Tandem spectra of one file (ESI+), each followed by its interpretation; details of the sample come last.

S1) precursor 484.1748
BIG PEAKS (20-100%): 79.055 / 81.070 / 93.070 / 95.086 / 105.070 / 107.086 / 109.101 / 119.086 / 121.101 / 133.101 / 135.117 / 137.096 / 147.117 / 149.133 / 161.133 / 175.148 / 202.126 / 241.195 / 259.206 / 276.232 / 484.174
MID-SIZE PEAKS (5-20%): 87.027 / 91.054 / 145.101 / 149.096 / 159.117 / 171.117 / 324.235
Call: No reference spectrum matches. Ranked ion formulas (unconfirmed): C21H30N3O8S+ 0.28. Low-mass fragments fit 171.117 C13H15+, 161.133 C12H17+, 159.117 C12H15+, 149.133 C11H17+, 149.096 C10H13O+, 147.117 C11H15+, 145.101 C11H13+, 137.096 C9H13O+, 135.117 C10H15+, 133.101 C10H13+, 121.101 C9H13+, 119.086 C9H11+, 109.101 C8H13+, 107.086 C8H11+, 105.070 C8H9+, 95.086 C7H11+, 93.070 C7H9+, 91.054 C7H7+, 81.070 C6H9+, 79.055 C6H7+. Commonly read as 91.054 (benzyl or tropylium), though other structures fit. Retention time: 460 s.

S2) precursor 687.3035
BIG PEAKS (20-100%): 255.113 [C15H15N2O2+] / 269.129 [C16H17N2O2+] / 655.278 [C36H39N4O8+]
MID-SIZE PEAKS (5-20%): 107.049 [C7H7O+] / 136.076 [C8H10NO+] / 242.106 / 267.113 [C16H15N2O2+] / 270.138 [C16H18N2O2+•] / 271.144 [C16H19N2O2+] / 293.092 [C17H13N2O3+] / 321.088 [C18H13N2O4+] / 327.135 [C18H19N2O4+] / 351.135 [C20H19N2O4+] / 352.143 / 353.113 [C19H17N2O5+] / 355.131 / 411.155 [C22H23N2O6+] / 413.171 [C22H25N2O6+] / 532.208 [C29H30N3O7+] / 595.255 [C34H35N4O6+] / 623.250 [C35H35N4O7+] / 687.305 [precursor]
SMALL PEAKS (0-5%): 325.118 [C18H17N2O4+] / 472.186 [C27H26N3O5+] / 562.215
Call: Tentative composition C37H43N4O9+. Retention time: 432 s.

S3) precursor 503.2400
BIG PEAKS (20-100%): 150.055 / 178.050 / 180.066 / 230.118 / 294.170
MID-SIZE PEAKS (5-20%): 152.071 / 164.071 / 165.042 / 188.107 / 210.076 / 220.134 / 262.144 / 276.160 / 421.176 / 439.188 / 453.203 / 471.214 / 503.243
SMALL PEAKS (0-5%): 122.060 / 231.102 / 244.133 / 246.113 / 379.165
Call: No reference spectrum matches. Ranked ion formulas (unconfirmed): C26H35N2O8+ 0.21. Mass differences fit CH4O to 471.214. Low-mass fragments fit 152.071 C8H10NO2+. Retention time: 452 s.

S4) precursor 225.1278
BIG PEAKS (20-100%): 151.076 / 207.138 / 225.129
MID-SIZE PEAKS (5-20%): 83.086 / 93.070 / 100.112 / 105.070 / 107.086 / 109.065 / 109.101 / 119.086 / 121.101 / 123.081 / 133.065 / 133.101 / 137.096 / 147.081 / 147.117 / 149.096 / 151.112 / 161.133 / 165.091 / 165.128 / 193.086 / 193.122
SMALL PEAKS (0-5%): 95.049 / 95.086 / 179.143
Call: Tentative composition C16H17O+. Some main peaks are unassigned, so the spectrum may be mixed. Retention time: 463 s.

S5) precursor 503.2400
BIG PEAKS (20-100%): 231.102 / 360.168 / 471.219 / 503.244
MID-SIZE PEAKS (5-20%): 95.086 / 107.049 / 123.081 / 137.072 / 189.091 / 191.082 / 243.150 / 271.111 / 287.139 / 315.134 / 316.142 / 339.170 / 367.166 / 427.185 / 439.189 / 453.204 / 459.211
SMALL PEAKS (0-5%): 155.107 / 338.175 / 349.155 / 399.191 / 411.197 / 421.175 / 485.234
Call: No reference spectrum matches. No formula scored well. Low-mass fragments fit 155.107 C9H15O2+, 123.081 C8H11O+, 107.049 C7H7O+, 95.086 C7H11+. Retention time: 425 s.

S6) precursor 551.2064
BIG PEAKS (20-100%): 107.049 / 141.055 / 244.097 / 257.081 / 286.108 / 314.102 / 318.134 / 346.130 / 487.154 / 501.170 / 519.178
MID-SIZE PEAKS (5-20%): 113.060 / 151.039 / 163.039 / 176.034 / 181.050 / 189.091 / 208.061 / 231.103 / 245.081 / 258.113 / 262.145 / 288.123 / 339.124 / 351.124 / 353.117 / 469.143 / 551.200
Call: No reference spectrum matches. Ranked ion formulas (unconfirmed): C26H35N2O9S+ 0.27. Low-mass fragments fit 141.055 C7H9O3+, 113.060 C6H9O2+, 107.049 C7H7O+. Retention time: 424 s.

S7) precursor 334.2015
BIG PEAKS (20-100%): 136.076 / 181.050 [C9H9O4+] / 203.070 [C12H11O3+] / 218.082 [C12H12NO3+] / 235.097 [C13H15O4+] / 256.097 / 284.092 / 302.103 / 334.202 [precursor]
MID-SIZE PEAKS (5-20%): 122.060 / 139.003 / 139.039 [C7H7O3+] / 150.055 [C8H8NO2+] / 157.013 / 175.076 [C11H11O2+] / 207.101 [C12H15O3+] / 216.102 [C13H14NO2+] / 221.081 [C12H13O4+] / 228.102 / 243.139 [C16H19O2+] / 253.106 / 260.091 / 267.123 / 271.134 [C17H19O3+] / 285.134 / 288.124 / 289.143 [C17H21O4+] / 316.120
Call: The ion is C19H28NO4+. A better scan would help confirm this. Retention time: 438 s.

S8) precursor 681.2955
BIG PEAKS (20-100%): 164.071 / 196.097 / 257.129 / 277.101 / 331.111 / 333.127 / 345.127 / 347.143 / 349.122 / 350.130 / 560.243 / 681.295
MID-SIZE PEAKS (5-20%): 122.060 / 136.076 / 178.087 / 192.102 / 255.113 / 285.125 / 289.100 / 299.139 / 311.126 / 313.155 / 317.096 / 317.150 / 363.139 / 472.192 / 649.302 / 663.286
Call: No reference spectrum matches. No formula scored well. Low-mass fragments fit 136.076 C8H10NO+, 122.060 C7H8NO+. Commonly read as 136.076 (tyrosine immonium), though other structures fit. Retention time: 466 s.

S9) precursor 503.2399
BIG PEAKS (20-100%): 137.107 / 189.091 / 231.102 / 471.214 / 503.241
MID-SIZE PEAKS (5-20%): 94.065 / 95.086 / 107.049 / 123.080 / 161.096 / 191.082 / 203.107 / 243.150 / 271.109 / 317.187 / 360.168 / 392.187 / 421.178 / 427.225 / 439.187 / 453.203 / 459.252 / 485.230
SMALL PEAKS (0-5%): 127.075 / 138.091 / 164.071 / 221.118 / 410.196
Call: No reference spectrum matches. Ranked ion formulas (unconfirmed): C26H35N2O8+ 0.86. Top candidate: [M+H]+ of C26H34N2O8. Under C26H35N2O8+: peaks explained: 485.230 C26H33N2O7+, 471.214 C25H31N2O7+, 453.203 C25H29N2O6+, 439.187 C24H27N2O6+, 427.225 C24H31N2O5+, 410.196 C24H28NO5+, 392.187 C24H26NO4+, 317.187 C18H25N2O3+, 271.109 C15H15N2O3+, 243.150 C15H19N2O+, 231.102 C14H15O3+, 221.118 C13H17O3+, 203.107 C13H15O2+, 191.082 C10H11N2O2+, 189.091 C12H13O2+, 164.071 C9H10NO2+, 161.096 C11H13O+, 138.091 C8H12NO+, 137.107 C8H13N2+, 127.075 C7H11O2+, 123.080 C8H11O+, 107.049 C7H7O+, 95.086 C7H11+, 94.065 C6H8N+. Mass differences fit H2O to 485.230, CH4O to 471.214, CO2 to 459.252. Retention time: 432 s.

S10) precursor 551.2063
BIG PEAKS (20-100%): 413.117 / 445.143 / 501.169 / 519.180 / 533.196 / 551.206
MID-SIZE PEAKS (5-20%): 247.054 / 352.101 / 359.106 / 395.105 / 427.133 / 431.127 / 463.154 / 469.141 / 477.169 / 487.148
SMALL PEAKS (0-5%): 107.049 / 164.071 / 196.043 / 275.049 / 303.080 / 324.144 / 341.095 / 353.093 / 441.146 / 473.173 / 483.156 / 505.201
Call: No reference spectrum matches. Ranked ion formulas (unconfirmed): C29H32ClN4O5+ 0.15. Mass differences fit H2O to 533.196, CH4O to 519.180. Low-mass fragments fit 107.049 C7H7O+. Retention time: 436 s.

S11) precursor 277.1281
BIG PEAKS (20-100%): 101.023 [C4H5O3+] / 129.018 [C5H5O4+] / 143.034 [C6H7O4+] / 185.081 [C9H13O4+]
MID-SIZE PEAKS (5-20%): 111.008 [C5H3O3+] / 139.003
SMALL PEAKS (0-5%): 119.034 / 171.029 / 217.107 [C10H17O5+]
Call: Tentatively CCCCOC(=O)CC(O)(CC(=O)OC)C(=O)OC (C12H20O7, [M+H]+). Likely class: Carboxylic acids and derivatives. Retention time: 430 s.
Chance of each structure for C12H20O7 [M+H]+: CCCCOC(=O)CC(O)(CC(=O)OC)C(=O)OC, p=50%; none of these, p=50%

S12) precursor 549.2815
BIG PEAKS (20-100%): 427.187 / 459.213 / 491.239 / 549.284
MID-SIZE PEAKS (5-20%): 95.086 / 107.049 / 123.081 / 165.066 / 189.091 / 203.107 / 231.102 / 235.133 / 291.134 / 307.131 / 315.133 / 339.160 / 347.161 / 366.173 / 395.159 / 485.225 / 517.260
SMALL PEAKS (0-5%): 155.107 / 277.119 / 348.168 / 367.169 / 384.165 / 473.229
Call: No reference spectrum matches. No formula scored well. Low-mass fragments fit 123.081 C8H11O+, 107.049 C7H7O+, 95.086 C7H11+. Retention time: 448 s.

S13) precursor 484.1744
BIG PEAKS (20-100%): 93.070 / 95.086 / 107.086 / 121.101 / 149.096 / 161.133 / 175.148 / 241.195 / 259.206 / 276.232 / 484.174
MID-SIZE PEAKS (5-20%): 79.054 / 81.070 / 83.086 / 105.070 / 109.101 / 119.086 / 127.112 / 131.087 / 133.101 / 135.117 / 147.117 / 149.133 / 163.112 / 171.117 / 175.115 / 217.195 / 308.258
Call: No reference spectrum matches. Ranked ion formulas (unconfirmed): C21H30N3O8S+ 0.10. Low-mass fragments fit 171.117 C13H15+, 163.112 C11H15O+, 161.133 C12H17+, 149.133 C11H17+, 149.096 C10H13O+, 147.117 C11H15+, 135.117 C10H15+, 133.101 C10H13+, 127.112 C8H15O+, 121.101 C9H13+, 119.086 C9H11+, 109.101 C8H13+, 107.086 C8H11+, 105.070 C8H9+, 95.086 C7H11+, 93.070 C7H9+, 83.086 C6H11+, 81.070 C6H9+, 79.054 C6H7+. Retention time: 466 s.

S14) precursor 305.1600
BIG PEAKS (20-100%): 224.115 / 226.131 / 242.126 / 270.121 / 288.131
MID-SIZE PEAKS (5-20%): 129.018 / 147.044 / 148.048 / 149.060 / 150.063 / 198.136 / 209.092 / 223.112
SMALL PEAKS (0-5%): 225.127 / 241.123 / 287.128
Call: The ion is C14H25O7+. A better scan would help confirm this. Some main peaks are unassigned, so the spectrum may be mixed. Retention time: 434 s.

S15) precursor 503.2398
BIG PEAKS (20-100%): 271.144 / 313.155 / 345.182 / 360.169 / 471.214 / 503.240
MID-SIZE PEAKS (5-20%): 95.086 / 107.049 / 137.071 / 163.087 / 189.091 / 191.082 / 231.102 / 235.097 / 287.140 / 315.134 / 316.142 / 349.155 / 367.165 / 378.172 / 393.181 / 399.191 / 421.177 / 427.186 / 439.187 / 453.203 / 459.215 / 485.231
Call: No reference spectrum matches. Ranked ion formulas (unconfirmed): C26H35N2O8+ 0.70. Under C26H35N2O8+: peaks explained: 485.231 C26H33N2O7+, 471.214 C25H31N2O7+, 459.215 C24H31N2O7+, 453.203 C25H29N2O6+, 439.187 C24H27N2O6+, 427.186 C23H27N2O6+, 421.177 C24H25N2O5+, 399.191 C22H27N2O5+, 393.181 C23H25N2O4+, 378.172 C23H24NO4+, 367.165 C21H23N2O4+, 345.182 C19H25N2O4+, 315.134 C17H19N2O4+, 313.155 C18H21N2O3+, 287.140 C16H19N2O3+, 271.144 C16H19N2O2+, 235.097 C13H15O4+, 231.102 C14H15O3+, 191.082 C10H11N2O2+, 189.091 C12H13O2+, 163.087 C9H11N2O+, 137.071 C7H9N2O+, 107.049 C7H7O+, 95.086 C7H11+. Mass differences fit CH4O to 471.214. Retention time: 418 s.

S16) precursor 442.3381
BIG PEAKS (20-100%): 117.091 [C6H13O2+] / 175.133 [C9H19O3+]
MID-SIZE PEAKS (5-20%): 86.097 / 115.076 [C6H11O2+] / 131.071 [C6H11O3+] / 233.175 [C12H25O4+] / 251.186 [C12H27O5+] / 425.312 [C21H45O8+]
SMALL PEAKS (0-5%): 99.081 [C6H11O+] / 101.096 / 107.049 / 117.055 [C5H9O3+]
Call: [M+NH4]+ of C21H44O8, probably PPG (7), CC(O)COC(C)COC(C)COC(C)COC(C)COC(C)COC(C)CO. Likely class: Organooxygen compounds. Retention time: 419 s.
Chance of each structure for C21H44O8 [M+NH4]+: PPG (7), CC(O)COC(C)COC(C)COC(C)COC(C)COC(C)COC(C)CO, p=74%; CC(O)COCC(C)OCC(C)OCC(C)OCC(C)OCC(C)OCC(C)O, p=4%; none of these, p=22%

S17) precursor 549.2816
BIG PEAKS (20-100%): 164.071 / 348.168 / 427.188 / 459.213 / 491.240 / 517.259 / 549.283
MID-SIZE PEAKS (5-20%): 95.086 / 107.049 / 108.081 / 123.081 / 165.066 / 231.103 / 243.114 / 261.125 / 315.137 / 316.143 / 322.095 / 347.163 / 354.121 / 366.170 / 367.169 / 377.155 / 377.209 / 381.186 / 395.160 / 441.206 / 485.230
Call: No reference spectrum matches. No formula scored well. Low-mass fragments fit 123.081 C8H11O+, 108.081 C7H10N+, 107.049 C7H7O+, 95.086 C7H11+. Retention time: 461 s.

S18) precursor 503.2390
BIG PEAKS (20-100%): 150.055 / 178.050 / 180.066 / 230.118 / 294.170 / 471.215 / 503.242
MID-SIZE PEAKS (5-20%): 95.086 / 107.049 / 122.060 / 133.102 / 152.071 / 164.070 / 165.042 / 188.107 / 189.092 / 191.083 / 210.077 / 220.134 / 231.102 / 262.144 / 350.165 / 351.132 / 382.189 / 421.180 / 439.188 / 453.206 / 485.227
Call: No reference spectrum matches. Ranked ion formulas (unconfirmed): C26H35N2O8+ 0.76. Under C26H35N2O8+: assigned ions: 485.227 C26H33N2O7+, 471.215 C25H31N2O7+, 439.188 C24H27N2O6+, 294.170 C16H24NO4+, 262.144 C15H20NO3+, 231.102 C14H15O3+, 230.118 C14H16NO2+, 220.134 C13H18NO2+, 210.077 C10H12NO4+, 191.083 C10H11N2O2+, 189.092 C12H13O2+, 188.107 C12H14NO+, 180.066 C9H10NO3+, 178.050 C9H8NO3+, 164.070 C9H10NO2+, 152.071 C8H10NO2+, 150.055 C8H8NO2+, 133.102 C10H13+, 122.060 C7H8NO+, 107.049 C7H7O+, 95.086 C7H11+. Retention time: 454 s.

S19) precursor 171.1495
BIG PEAKS (20-100%): 89.071 [C3H9N2O+] / 171.149 [precursor]
MID-SIZE PEAKS (5-20%): 83.086 [C6H11+]
SMALL PEAKS (0-5%): 111.081
Call: Ion C9H19N2O+, likely [M+H]+ of C9H18N2O; structure open. Retention time: 420 s.
Chance of each structure for C9H18N2O [M+H]+: 3-Cyclohexyl-1,1-dimethylurea, CN(C)C(=O)NC1CCCCC1, p=14%; 1-Cyclohexyl-3-ethylurea, CCNC(=O)NC1CCCCC1, p=5%; none of these, p=81%

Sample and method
Source given for the study: environmental samples
Mass spectrometer: Q Exactive
Material: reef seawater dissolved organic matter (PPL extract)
Setting: coral reef, Moorea
Extract: solid-phase extraction (PPL)
Project: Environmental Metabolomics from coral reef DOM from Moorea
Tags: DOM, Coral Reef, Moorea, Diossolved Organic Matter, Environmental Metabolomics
